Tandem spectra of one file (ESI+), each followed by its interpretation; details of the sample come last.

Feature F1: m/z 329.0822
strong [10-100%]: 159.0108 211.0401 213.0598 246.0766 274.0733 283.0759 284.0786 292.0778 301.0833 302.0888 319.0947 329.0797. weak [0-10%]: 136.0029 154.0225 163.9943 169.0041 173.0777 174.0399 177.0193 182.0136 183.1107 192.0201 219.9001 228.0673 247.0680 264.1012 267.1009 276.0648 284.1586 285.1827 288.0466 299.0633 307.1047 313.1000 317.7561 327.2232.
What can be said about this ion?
Tentative composition C21H13O4+. Another ion of the same compound would help confirm this. tR 215 s.

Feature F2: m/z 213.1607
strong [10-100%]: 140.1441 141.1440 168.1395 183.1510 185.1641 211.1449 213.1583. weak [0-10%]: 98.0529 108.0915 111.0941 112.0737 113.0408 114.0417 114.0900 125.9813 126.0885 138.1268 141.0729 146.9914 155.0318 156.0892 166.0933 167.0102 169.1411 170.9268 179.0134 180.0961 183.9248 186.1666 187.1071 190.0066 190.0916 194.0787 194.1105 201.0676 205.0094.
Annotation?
Tentative composition C11H21N2O2+. tR 236 s.

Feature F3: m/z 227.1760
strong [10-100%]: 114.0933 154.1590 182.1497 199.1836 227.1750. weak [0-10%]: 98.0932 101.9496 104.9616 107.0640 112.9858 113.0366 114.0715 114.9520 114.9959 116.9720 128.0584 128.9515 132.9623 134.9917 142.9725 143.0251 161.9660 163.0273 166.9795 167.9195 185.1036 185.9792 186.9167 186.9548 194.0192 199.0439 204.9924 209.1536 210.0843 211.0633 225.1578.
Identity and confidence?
The ion is C12H23N2O2+. This scan alone may not settle the call. tR 277 s.

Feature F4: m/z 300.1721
strong [10-100%]: 130.0643 [C9H8N+] 131.0687 209.9458 257.2447. weak [0-10%]: 113.1043 118.0702 128.9879 130.9960 138.0589 152.1094 159.0923 [C10H11N2+] 167.0618 [C11H7N2+] 168.1362 [C10H18NO+] 168.8931 170.0564 171.1091 176.9346 184.0302 188.0640 190.0369 204.9392 235.9725 252.0333 255.0946 255.1550 264.0627 266.0034 267.0951 267.2610 279.0323 279.1786 281.1873 282.2797 284.2257 298.1039 298.1657.
What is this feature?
Tentative composition C17H22N3O2+. tR 279 s.

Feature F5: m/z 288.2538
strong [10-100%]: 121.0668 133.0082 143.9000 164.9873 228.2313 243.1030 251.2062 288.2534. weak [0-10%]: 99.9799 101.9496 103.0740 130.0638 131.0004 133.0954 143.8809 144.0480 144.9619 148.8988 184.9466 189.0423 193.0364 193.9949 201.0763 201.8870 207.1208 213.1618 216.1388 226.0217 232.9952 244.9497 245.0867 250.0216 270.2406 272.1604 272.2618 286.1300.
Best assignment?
Tentative composition C16H34NO3+. tR 281 s.

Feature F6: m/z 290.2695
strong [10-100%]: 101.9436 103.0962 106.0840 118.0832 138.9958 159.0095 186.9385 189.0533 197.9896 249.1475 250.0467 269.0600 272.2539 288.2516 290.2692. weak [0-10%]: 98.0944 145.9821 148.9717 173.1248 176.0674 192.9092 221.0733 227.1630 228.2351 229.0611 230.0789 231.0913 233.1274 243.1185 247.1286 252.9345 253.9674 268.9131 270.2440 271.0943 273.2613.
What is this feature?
Tentative composition C16H36NO3+. This scan alone may not settle the call. Some main peaks are unassigned, so the spectrum may be mixed. tR 288 s.

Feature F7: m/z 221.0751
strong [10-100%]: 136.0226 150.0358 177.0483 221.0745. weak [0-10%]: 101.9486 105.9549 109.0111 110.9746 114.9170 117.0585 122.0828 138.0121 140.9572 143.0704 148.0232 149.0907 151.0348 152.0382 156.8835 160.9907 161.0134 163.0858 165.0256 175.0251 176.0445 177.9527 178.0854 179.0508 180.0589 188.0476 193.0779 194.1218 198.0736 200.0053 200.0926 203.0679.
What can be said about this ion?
Likely 2-(4-Morpholinyl)benzothiazole, c1ccc2sc(N3CCOCC3)nc2c1 (C11H12N2OS, [M+H]+). tR 310 s.

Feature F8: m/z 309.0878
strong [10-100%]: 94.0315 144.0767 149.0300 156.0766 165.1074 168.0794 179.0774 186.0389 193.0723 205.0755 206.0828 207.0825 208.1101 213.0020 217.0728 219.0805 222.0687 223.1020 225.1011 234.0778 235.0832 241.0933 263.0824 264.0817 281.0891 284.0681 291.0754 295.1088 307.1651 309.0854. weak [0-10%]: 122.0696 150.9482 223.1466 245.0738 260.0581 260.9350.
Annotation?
Tentative composition C17H13N2O4+. tR 312 s.

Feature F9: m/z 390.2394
strong [10-100%]: 105.0693 [C8H9+] 120.0798 [C8H10N+] 132.0809 [C9H10N+] 147.1023 [C7H15O3+] 184.0715 [C7H10N3O3+] 188.1421 [C13H18N+] 189.1474 229.0928 231.1521 245.1616 273.0771 273.1586 [C16H21N2O2+] 277.1542 [C15H21N2O3+] 278.1593 291.1727 390.2373 [C21H32N3O4+ precursor]. weak [0-10%]: 106.0717 115.0525 [C9H7+] 117.0685 [C9H9+] 121.0843 122.0960 [C8H12N+] 149.0227 [C8H5O3+] 159.0894 172.8840 182.0029 201.1468 [C11H21O3+] 218.1065 227.9286 240.0437 274.1592 301.9613 303.2180 338.2187 345.2639 347.1339 351.8068.
Annotation?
Tentative composition C21H32N3O4+. This scan alone may not settle the call. tR 319 s.

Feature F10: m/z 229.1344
strong [10-100%]: 159.0896 [C10H11N2+ loss of C4H6O] 213.1007 [C13H13N2O+ loss of CH4] 214.1080 229.1327 [C14H17N2O+ precursor]. weak [0-10%]: 91.0535 [C7H7+] 98.9755 105.0126 110.0812 113.0599 120.0790 [C8H10N+] 125.0717 [C6H9N2O+] 132.0862 135.0519 136.0639 137.0698 [C7H9N2O+ loss of C7H8] 137.0972 [C9H13O+ loss of C5H4N2] 143.0704 152.0628 154.0670 158.0673 168.0846 171.0883 173.1117 175.0759 181.0949 184.0626 185.1043 187.0909 188.0858 192.1167 192.9341 199.9659 201.1384 [C13H17N2+ loss of CO] 208.0699 214.9088 215.1101.
Best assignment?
Tentative composition C14H17N2O+. tR 354 s.
Structure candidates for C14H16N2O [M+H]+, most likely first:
  7-methoxy-1,2,3,4-tetrahydroacridin-9-amine, COc1ccc2nc3c(c(N)c2c1)CCCC3, p=0.20
  other, p=0.80

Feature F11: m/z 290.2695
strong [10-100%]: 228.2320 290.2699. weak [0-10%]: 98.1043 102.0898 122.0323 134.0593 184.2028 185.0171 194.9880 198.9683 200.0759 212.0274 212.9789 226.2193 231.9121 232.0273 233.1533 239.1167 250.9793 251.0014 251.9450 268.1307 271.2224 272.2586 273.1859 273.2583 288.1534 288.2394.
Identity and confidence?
Tentative composition C16H36NO3+. tR 363 s.

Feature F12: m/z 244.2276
strong [10-100%]: 100.0748 [C5H10NO+] 172.0242 226.1802 226.2157 [C14H28NO+ loss of H2O] 244.2249 [C14H30NO2+ precursor]. weak [0-10%]: 98.0590 [C5H8NO+] 116.9506 116.9786 118.0941 140.0043 140.0467 142.9776 154.0696 162.0506 168.9734 173.1275 178.9991 180.1685 181.1609 184.2059 [C12H26N+ loss of C2H4O2] 190.9682 196.0956 198.8981 201.9720 202.2182 [C12H28NO+ loss of C2H2O] 203.9397 205.0154 211.0547 217.0791 220.9758 221.0379 225.1251 227.2222 228.2173 228.9213 228.9936.
Annotation?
Ion C14H30NO2+, likely [M+H]+ of C14H29NO2; structure open. tR 367 s.
Structure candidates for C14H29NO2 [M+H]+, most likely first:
  CCCCCCC(O)CCCN1CCOCC1 (in silico), p=0.08
  N-[(11R)-11-hydroxydodecyl]acetamide, CC(=O)NCCCCCCCCCCC(C)O, p=0.04
  3-dehydrotetradecasphinganine, CCCCCCCCCCCC(=O)C(N)CO, p=0.04
  other, p=0.84

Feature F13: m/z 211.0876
strong [10-100%]: 140.0485 [C10H6N+ loss of C3H5NO] 167.0593 [C11H7N2+ loss of C2H4O] 169.0755 [C11H9N2+ loss of C2H2O] 193.0752 [C13H9N2+ loss of H2O] 211.0866 [C13H11N2O+ precursor]. weak [0-10%]: 113.0748 114.0929 115.0560 117.0647 119.0889 125.9837 136.0948 138.1315 139.0531 [C11H7+ loss of C2H4N2O] 141.9918 143.9932 149.0180 152.1365 161.0413 164.9899 167.0092 168.0696 168.9502 170.0632 170.0774 171.9930 177.1175 181.0458 183.1620 185.0713 [C11H9N2O+ loss of C2H2] 187.0856 192.0666 194.0305 194.0757 199.0076 209.1566.
Identity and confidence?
Likely 1-acetyl beta carboline, CC(=O)c1nccc2c1[nH]c1ccccc12 (C13H10N2O, [M+H]+). tR 372 s.
Structure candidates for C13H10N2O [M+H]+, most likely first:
  1-acetyl beta carboline, CC(=O)c1nccc2c1[nH]c1ccccc12, p=0.88
  other, p=0.12

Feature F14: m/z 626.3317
strong [10-100%]: 183.1493 [C10H19N2O+] 188.0445 [C9H6N3O2+] 206.0565 [C9H8N3O3+] 211.1435 [C11H19N2O2+] 273.1334 274.1379 301.1272 326.2069 398.1780 477.9820 479.0041 483.2681 511.2659 541.0060 542.0042 622.0285 623.0323 624.0334 626.3286 [C31H44N7O7+ precursor]. weak [0-10%]: 105.0331 [C7H5O+] 178.7794 189.0507 225.9261 229.1548 [C11H21N2O3+] 253.8694 327.2143 338.8488 340.1102 380.1509 [C22H22NO5+] 394.9757 399.1862 416.9804 433.9872 476.9953 512.2662 561.0319.
Annotation?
Ion C31H44N7O7+, likely [M+H]+ of C31H43N7O7; structure open. tR 394 s.

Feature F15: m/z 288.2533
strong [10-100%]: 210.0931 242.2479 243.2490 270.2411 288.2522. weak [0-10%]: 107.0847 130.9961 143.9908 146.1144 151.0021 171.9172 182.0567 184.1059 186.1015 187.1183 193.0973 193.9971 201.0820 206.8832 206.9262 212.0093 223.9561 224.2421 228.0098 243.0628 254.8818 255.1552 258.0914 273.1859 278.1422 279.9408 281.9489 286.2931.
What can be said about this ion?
Tentative composition C16H34NO3+. tR 427 s.

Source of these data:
Organism: Actinomyces sp. XH001
MS platform: maXis
Material: biofilm extract
Title: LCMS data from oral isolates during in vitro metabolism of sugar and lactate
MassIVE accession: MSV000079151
